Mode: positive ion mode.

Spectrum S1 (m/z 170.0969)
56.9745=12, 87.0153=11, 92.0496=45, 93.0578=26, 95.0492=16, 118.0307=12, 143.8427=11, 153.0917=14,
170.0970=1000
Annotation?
The ion is C12H12N+. Retention time: 871 s. Collision energy 30.

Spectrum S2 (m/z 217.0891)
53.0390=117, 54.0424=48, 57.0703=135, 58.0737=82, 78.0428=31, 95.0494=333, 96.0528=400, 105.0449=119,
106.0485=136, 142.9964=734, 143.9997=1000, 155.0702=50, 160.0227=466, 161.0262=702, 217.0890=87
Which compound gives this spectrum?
Likely magnesium adduct ion: MgC4H16N3O4Na+. Confidence 0.55. Retention time: 869 s. Collision energy 30.

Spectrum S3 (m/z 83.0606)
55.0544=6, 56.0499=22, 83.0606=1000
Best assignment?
C4H7N2+; most likely C4H6N2 as [M+H]+. No structure assigned. This scan alone may not settle the call. Confidence 0.85. Retention time: 872 s. Collision energy 30.
Annotated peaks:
83.0606: C4H7N2+ precursor
56.0499: C3H6N+ loss of HCN
Structure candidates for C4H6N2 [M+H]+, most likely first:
Fomepizole, Cc1cn[nH]c1: 29%
4-methylimidazole, Cc1cnc[nH]1: 4%
none of these: 67%

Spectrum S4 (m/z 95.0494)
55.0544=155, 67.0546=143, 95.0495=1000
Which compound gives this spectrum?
The ion is C6H7O+. This scan alone may not settle the call. Confidence 0.94. Retention time: 870 s. Collision energy 30.
Annotated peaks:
95.0495: C6H7O+ precursor
67.0546: C5H7+ loss of CO
Structure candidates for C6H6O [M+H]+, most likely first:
2-methyltricyclo[1.1.0.02,4]butane-1-carbaldehyde, CC12C3C1C32C=O: 20%
3-methylpenta-1,2,4-trien-1-one, C=CC(C)=C=C=O: 6%
1-(cyclopropen-1-yloxy)cyclopropene, C1=C(OC2=CC2)C1: 4%
none of these: 70%

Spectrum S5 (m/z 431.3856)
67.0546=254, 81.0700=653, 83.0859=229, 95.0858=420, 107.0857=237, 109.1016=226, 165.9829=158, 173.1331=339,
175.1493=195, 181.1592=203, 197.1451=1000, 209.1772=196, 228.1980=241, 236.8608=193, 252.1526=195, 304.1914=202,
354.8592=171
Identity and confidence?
By mass alone: 173.1331 C13H17+, 109.1016 C8H13+, 107.0857 C8H11+, 95.0858 C7H11+, 83.0859 C6H11+, 81.0700 C6H9+, 67.0546 C5H7+. Formula: undetermined. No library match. Retention time: 869 s. Collision energy 30.

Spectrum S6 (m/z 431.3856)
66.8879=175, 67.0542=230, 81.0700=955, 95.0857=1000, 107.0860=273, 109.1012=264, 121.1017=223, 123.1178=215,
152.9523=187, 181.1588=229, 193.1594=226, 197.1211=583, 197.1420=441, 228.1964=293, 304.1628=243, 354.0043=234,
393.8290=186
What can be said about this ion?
By mass alone: 121.1017 C9H13+, 109.1012 C8H13+, 107.0860 C8H11+, 95.0857 C7H11+, 81.0700 C6H9+, 67.0542 C5H7+. Formula: undetermined. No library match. Retention time: 872 s. Collision energy 30.

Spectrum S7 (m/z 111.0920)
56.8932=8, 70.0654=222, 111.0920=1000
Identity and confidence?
The ion is C6H11N2+. This scan alone may not settle the call. Confidence 0.97. Retention time: 872 s. Collision energy 30.
Annotated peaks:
111.0920: C6H11N2+ precursor
70.0654: C4H8N+ loss of C2H3N

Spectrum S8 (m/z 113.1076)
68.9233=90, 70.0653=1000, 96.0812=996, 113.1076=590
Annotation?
C6H13N2+; most likely C6H12N2 as [M+H]+. No structure assigned. Confidence 0.84. Retention time: 869 s. Collision energy 30.
Annotated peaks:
113.1076: C6H13N2+ precursor
96.0812: C6H10N+ loss of NH3
70.0653: C4H8N+ loss of C2H5N

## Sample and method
Species: Homo sapiens
Mass spectrometer: Thermo Q Exactive Plus Orbitrap
Run details: time: time point 18; material: jejunum lumen supernatant; method: HILIC, positive mode; factor: Time point 18
Data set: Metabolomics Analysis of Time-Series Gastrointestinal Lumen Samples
